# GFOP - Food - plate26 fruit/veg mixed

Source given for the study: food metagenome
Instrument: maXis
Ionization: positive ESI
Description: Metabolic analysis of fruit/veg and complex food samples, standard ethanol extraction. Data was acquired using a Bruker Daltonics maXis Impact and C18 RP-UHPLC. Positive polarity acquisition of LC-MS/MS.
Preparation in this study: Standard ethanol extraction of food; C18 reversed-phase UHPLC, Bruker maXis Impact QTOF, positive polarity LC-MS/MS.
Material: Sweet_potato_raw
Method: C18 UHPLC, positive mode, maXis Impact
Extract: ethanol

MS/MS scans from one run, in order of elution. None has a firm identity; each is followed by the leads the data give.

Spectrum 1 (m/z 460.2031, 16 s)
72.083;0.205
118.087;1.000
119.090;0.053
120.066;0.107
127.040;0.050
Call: Ranked ion formulas (unconfirmed): C17H34NO13+ (85% of fragment height). By mass alone: 120.066 C4H10NO3+, 118.087 C5H12NO2+, 72.083 C4H10N+.

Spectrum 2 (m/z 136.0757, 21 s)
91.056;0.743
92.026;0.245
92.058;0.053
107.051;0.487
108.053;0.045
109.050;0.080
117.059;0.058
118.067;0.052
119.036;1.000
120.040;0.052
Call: Composition C8H10NO+; not identified further. May be an in-source fragment. Confidence 0.91.
Peak assignments: 118.067 C8H8N+ (H2O lost); 107.051 C7H7O+ (CH3N lost); 91.056 C7H7+ (CH3NO lost)

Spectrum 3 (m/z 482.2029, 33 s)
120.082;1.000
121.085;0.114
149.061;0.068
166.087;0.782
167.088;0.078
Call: Ranked ion formulas (unconfirmed): C23H32NO10+ (96% of fragment height).

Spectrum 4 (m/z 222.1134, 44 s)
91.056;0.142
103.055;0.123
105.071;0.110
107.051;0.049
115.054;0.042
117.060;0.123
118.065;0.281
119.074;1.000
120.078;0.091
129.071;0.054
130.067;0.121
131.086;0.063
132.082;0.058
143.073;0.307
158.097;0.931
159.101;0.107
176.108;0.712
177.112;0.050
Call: Tentatively 2-(2-oxopropylamino)-3-phenylpropanoic acid, CC(=O)CNC(Cc1ccccc1)C(=O)O (C12H15NO3, [M+H]+). Confidence 0.63.
Peak assignments: 176.108 C11H14NO+ (CH2O2 lost); 158.097 C11H12N+ (CH2O2 + H2O lost); 143.073 C7H11O3+ (C5H5N lost); 132.082 C9H10N+ (C3H6O3 lost); 131.086 C10H11+ (C2H5NO3 lost); 130.067 C9H8N+ (C3H8O3 lost); 129.071 C10H9+ (C2H7NO3 lost); 118.065 C8H8N+; 115.054 C9H7+; 107.051 C7H7O+; 105.071 C8H9+; 103.055 C8H7+; 91.056 C7H7+
Structure candidates for C12H15NO3 [M+H]+, most likely first: 2-(2-oxopropylamino)-3-phenylpropanoic acid, CC(=O)CNC(Cc1ccccc1)C(=O)O, p=63%; other, p=37%

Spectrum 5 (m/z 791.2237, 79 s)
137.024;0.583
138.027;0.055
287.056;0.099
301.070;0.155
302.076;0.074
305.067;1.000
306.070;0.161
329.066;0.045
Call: Tentative composition C33H43O22+. Another ion of the same compound would help confirm this. Confidence 0.53.
Peak assignments: 329.066 C17H13O7+; 305.067 C15H13O7+; 287.056 C15H11O6+; 137.024 C7H5O3+

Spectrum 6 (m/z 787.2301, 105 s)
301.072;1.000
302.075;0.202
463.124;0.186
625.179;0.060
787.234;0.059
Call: Ion C34H43O21+, likely [M+H]+ of C34H42O21; structure open. Likely class: Flavonoids. Confidence 0.74.
Peak assignments: 787.234 C34H43O21+ (precursor); 625.179 C28H33O16+; 463.124 C22H23O11+; 301.072 C16H13O6+

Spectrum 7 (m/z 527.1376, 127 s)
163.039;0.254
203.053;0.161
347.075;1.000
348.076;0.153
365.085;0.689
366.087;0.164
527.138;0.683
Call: Tentatively O=C(C=Cc1ccc(O)c(O)c1)OC1C(OC2(CO)OC(CO)C(O)C2O)OC(CO)C(O)C1O or a related isomer (C21H28O14, [M+Na]+). Likely class: Cinnamic acids and derivatives. Confidence 0.52.
Peak assignments: 527.138 C21H28NaO14+ (precursor); 365.085 C15H18NaO9+; 347.075 C15H16NaO8+
Structure candidates for C21H28O14 [M+Na]+, most likely first: O=C(C=Cc1ccc(O)c(O)c1)OC1C(OC2(CO)OC(CO)C(O)C2O)OC(CO)C(O)C1O, p=12%; other, p=88%

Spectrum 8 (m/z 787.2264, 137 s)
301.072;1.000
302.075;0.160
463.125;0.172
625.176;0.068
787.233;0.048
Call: Ion C34H43O21+, likely [M+H]+ of C34H42O21; structure open. Confidence 0.74.
Peak assignments: 787.233 C34H43O21+ (precursor); 625.176 C28H33O16+; 463.125 C22H23O11+; 301.072 C16H13O6+

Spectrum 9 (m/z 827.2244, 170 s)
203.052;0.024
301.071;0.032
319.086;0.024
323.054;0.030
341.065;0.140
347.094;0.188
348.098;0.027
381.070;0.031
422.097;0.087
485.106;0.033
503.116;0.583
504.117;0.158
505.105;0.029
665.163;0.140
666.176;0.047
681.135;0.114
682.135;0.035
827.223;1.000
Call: Tentative composition C34H44NaO22+. Confidence 0.80.
Peak assignments: 827.223 C34H44NaO22+ (precursor); 681.135 C27H30NaO19+; 503.116 C22H24NaO12+

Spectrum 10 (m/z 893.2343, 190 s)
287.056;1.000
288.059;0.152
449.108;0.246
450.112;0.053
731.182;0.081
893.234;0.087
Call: Tentatively Cyanidin-3-p-hydroxybenzoyl sophoroside-5-glucoside, O=C(OCC1OC(OC2C(Oc3cc4c(OC5OC(CO)C(O)C(O)C5O)cc(O)cc4[o+]c3-c3ccc(O)c(O)c3)OC(CO)C(O)C2O)C(O)C(O)C1O)c1ccc(O)cc1 or a related isomer (C40H45O23, [M]+). Likely class: Flavonoids. Confidence 0.51.
Peak assignments: 893.234 C40H45O23+ (precursor); 731.182 C34H35O18+; 287.056 C15H11O6+
Structure candidates for C40H45O23 [M]+, most likely first: Cyanidin-3-p-hydroxybenzoyl sophoroside-5-glucoside, O=C(OCC1OC(OC2C(Oc3cc4c(OC5OC(CO)C(O)C(O)C5O)cc(O)cc4[o+]c3-c3ccc(O)c(O)c3)OC(CO)C(O)C2O)C(O)C(O)C1O)c1ccc(O)cc1, p=41%; O=C(OCC1OC(Oc2cc3c(OC4OC(CO)C(O)C(O)C4O)cc(O)cc3[o+]c2-c2ccc(O)c(O)c2)C(OC2OC(CO)C(O)C(O)C2O)C(O)C1O)c1ccc(O)cc1, p=23%; O=C(OCC1OC(Oc2cc(O)c3cc(OC4OC(CO)C(O)C(O)C4O)c(-c4ccc(O)c(O)c4)[o+]c3c2)C(O)C(O)C1O)c1ccc(OC2OC(CO)C(O)C(O)C2O)cc1, p=11%; other, p=25%

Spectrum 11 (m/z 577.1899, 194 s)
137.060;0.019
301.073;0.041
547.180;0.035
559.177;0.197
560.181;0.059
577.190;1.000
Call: Ranked ion formulas (unconfirmed): C35H29O8+ (100% of fragment height). The first would be C35H28O8 as [M+H]+. Under C35H29O8+: peaks explained: 559.177 C35H27O7+, 547.180 C34H27O7+, 301.073 C16H13O6+, 137.060 C8H9O2+. Mass differences fit CH2O to 547.180.

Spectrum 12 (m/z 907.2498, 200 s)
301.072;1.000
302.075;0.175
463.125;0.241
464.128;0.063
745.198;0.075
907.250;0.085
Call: Ion C41H47O23+, likely [M]+ of C41H47O23; structure open. Likely class: Flavonoids. Confidence 0.86.
Peak assignments: 907.250 C41H47O23+ (precursor); 745.198 C35H37O18+; 301.072 C16H13O6+
Structure candidates for C41H47O23 [M]+, most likely first: Peonidin 3-p-hydroxybenzoyl sophoroside-5-glucoside, COc1cc(-c2[o+]c3cc(O)cc(OC4OC(CO)C(O)C(O)C4O)c3cc2OC2OC(COC(=O)c3ccc(O)cc3)C(O)C(O)C2OC2OC(CO)C(O)C(O)C2O)ccc1O, p=19%; other, p=81%

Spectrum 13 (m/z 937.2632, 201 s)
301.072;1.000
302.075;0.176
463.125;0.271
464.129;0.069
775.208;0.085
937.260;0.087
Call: Ion C42H49O24+, likely [M]+ of C42H49O24; structure open. Confidence 0.71.
Peak assignments: 937.260 C42H49O24+ (precursor); 775.208 C36H39O19+; 301.072 C16H13O6+

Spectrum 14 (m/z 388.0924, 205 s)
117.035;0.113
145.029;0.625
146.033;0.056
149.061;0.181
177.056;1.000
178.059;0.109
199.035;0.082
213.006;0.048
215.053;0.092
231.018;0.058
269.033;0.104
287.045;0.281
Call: Ranked ion formulas (unconfirmed): C14H19N3O8P+ (100% of fragment height).

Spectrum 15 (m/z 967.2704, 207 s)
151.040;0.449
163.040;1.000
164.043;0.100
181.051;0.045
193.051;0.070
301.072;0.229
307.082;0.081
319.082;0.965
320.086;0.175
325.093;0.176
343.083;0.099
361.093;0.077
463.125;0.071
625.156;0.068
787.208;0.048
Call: Tentative composition C43H51O25+. Confidence 0.89.
Peak assignments: 787.208 C37H39O19+; 361.093 C18H17O8+; 343.083 C18H15O7+; 325.093 C15H17O8+; 319.082 C16H15O7+; 307.082 C15H15O7+; 301.072 C16H13O6+; 193.051 C10H9O4+; 181.051 C9H9O4+; 163.040 C9H7O3+; 151.040 C8H7O3+

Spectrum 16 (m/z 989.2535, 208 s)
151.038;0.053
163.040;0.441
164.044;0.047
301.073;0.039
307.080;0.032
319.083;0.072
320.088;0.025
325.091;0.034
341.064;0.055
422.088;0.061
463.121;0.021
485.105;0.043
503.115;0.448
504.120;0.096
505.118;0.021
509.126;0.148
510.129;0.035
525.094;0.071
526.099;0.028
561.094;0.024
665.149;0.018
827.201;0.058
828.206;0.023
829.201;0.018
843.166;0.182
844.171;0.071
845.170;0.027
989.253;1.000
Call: Tentative composition C43H50NaO25+. Another ion of the same compound would help confirm this. Confidence 0.86.
Peak assignments: 989.253 C43H50NaO25+ (precursor); 843.166 C36H36NaO22+; 827.201 C37H40NaO20+; 665.149 C31H30NaO15+; 163.040 C9H7O3+
